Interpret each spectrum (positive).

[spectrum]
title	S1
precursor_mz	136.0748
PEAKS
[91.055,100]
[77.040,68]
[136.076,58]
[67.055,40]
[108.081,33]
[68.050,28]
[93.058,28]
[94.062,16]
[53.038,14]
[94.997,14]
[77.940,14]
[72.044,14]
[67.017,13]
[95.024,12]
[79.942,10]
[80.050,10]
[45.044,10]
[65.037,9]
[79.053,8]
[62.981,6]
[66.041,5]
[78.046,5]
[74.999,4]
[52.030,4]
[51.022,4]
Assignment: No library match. No confident formula. Low-mass fragments fit 72.044 C3H6NO+.

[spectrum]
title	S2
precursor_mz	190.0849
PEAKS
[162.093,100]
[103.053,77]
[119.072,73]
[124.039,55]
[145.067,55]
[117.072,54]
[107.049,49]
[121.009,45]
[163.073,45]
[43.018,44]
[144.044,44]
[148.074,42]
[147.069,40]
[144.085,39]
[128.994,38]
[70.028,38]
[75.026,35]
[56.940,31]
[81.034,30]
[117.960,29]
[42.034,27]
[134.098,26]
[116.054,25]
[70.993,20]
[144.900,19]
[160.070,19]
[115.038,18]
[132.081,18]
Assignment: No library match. No confident formula. Mass differences fit HCN to 163.073, C2H2O to 148.074. Low-mass fragments fit 124.039 C6H6NO2+, 107.049 C7H7O+, 70.028 C3H4NO+, 43.018 C2H3O+.

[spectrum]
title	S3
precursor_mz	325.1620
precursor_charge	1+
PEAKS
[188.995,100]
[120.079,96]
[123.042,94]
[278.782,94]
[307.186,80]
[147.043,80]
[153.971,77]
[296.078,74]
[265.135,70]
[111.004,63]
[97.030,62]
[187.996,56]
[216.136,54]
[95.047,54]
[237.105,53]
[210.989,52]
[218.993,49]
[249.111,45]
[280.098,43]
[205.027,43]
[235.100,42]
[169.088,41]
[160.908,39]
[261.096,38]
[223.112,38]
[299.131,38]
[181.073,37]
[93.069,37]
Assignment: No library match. No confident formula. Low-mass fragments fit 93.069 C7H9+.

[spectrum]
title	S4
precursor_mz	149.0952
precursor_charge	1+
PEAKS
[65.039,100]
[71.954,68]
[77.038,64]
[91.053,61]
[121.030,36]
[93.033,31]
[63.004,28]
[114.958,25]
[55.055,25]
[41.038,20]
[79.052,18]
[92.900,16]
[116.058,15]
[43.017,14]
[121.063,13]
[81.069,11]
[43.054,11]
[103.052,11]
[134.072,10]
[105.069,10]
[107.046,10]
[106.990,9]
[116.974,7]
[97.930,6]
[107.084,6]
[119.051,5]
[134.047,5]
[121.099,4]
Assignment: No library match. No confident formula. Mass differences fit C2H4 to 121.063, C2H6O to 103.052, C4H8 to 93.033. Low-mass fragments fit 105.069 C8H9+, 93.033 C6H5O+, 77.038 C6H5+, 65.039 C5H5+, 43.054 C3H7+, 43.017 C2H3O+, 41.038 C3H5+.

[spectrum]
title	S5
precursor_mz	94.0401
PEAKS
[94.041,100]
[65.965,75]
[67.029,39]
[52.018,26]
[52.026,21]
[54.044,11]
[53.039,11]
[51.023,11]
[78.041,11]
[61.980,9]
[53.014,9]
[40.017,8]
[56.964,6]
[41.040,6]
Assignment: Tentative composition C4H4N3+. This spectrum alone may not be enough to confirm it.

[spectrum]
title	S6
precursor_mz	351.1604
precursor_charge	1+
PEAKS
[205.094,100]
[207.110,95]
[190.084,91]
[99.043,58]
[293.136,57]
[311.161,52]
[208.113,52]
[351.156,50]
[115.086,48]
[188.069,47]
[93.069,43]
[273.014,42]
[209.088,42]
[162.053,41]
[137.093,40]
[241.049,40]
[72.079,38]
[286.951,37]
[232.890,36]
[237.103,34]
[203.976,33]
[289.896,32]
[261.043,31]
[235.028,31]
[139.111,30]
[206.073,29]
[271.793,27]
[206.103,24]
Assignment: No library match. No confident formula. Low-mass fragments fit 115.086 C5H11N2O+, 93.069 C7H9+.

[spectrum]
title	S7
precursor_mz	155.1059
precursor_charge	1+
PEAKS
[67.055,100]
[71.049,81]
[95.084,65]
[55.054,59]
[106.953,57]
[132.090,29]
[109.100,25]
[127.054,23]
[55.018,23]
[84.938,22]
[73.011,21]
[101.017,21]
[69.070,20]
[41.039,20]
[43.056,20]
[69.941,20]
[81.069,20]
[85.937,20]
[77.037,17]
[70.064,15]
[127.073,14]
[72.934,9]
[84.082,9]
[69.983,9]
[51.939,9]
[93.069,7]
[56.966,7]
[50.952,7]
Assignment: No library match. No confident formula. Mass differences fit C2H4 to 127.073, CH2O2 to 109.100, C2H4O2 to 95.084. Low-mass fragments fit 93.069 C7H9+, 71.049 C4H7O+, 69.070 C5H9+, 55.054 C4H7+, 55.018 C3H3O+.

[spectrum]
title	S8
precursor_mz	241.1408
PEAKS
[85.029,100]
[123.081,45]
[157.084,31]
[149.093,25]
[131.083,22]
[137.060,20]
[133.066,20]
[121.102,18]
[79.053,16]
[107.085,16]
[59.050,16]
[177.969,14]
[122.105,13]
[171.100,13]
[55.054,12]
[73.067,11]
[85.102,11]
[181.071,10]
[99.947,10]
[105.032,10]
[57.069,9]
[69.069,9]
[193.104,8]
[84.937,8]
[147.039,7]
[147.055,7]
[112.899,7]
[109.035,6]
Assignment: Tentative composition C11H22NaO4+. Confidence 0.60.
Annotated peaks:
55.054: C4H7+
57.069: C4H9+
69.069: C5H9+
79.053: C6H7+
85.029: C4H5O2+
107.085: C8H11+
123.081: C8H11O+
149.093: C8H14NaO+
157.084: C6H14NaO3+
171.100: C7H16NaO3+

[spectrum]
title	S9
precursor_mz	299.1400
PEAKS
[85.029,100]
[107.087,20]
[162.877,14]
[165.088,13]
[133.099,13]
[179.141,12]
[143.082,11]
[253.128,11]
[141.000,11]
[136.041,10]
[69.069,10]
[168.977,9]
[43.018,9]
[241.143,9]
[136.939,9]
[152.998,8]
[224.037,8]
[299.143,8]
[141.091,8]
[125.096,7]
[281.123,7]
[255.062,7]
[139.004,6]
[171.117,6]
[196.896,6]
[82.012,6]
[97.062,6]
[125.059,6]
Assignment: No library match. No confident formula. Low-mass fragments fit 171.117 C13H15+, 141.091 C8H13O2+, 125.096 C8H13O+, 43.018 C2H3O+.

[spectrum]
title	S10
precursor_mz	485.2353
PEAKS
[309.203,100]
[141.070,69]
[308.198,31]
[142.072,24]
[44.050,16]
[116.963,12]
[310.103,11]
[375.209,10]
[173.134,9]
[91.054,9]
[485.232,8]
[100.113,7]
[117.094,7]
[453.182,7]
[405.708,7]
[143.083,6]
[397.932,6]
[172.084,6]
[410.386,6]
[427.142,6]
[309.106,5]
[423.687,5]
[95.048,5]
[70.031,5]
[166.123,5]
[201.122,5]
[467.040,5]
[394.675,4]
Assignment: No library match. No confident formula. Mass differences fit C6H8O6 to 309.203. Low-mass fragments fit 141.070 C11H9+, 44.050 C2H6N+.

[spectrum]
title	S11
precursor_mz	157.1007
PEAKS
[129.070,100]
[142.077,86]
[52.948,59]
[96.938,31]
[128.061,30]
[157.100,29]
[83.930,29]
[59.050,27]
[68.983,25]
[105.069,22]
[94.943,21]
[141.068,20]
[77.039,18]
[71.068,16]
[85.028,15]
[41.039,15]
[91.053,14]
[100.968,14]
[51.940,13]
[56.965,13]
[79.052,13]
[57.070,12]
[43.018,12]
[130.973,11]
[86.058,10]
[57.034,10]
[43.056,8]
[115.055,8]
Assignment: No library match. No confident formula. Mass differences fit C2H4 to 129.070. Low-mass fragments fit 129.070 C10H9+, 41.039 C3H5+.

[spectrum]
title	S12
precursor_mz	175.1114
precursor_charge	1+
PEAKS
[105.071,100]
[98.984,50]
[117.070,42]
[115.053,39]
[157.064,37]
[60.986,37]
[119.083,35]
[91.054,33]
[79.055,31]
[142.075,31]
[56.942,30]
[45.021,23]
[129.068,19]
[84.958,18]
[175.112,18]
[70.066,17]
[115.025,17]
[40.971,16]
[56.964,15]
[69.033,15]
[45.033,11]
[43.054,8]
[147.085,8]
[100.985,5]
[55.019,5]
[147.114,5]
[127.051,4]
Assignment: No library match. No confident formula. Low-mass fragments fit 117.070 C9H9+, 45.033 C2H5O+.

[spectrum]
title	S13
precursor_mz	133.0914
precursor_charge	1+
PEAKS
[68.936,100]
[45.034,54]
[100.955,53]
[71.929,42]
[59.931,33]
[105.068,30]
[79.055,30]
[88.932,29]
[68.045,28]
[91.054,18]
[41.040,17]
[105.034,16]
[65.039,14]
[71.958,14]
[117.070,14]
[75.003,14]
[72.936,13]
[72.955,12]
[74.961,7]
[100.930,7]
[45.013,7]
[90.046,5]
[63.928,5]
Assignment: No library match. No confident formula.

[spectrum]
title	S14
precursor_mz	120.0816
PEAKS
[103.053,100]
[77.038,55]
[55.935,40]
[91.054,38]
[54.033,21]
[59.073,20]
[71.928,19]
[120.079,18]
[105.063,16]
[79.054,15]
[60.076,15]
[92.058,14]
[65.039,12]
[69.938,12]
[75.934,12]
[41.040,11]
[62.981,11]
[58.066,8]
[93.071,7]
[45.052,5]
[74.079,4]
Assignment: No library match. No confident formula. Low-mass fragments fit 91.054 C7H7+, 79.054 C6H7+, 77.038 C6H5+. Often a marker: 91.054 (benzyl or tropylium); isomers are possible.

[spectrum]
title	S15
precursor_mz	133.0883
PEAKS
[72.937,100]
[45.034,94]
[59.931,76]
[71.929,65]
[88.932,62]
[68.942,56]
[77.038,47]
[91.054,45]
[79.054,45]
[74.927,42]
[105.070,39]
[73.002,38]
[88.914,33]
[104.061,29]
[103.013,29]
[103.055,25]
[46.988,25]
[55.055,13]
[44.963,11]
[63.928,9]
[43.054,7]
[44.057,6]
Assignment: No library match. No confident formula. Low-mass fragments fit 91.054 C7H7+, 79.054 C6H7+, 77.038 C6H5+. Often a marker: 91.054 (benzyl or tropylium); isomers are possible.

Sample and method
Organism: Homo sapiens
Instrument: 6545 Q-TOF LC/MS
Study: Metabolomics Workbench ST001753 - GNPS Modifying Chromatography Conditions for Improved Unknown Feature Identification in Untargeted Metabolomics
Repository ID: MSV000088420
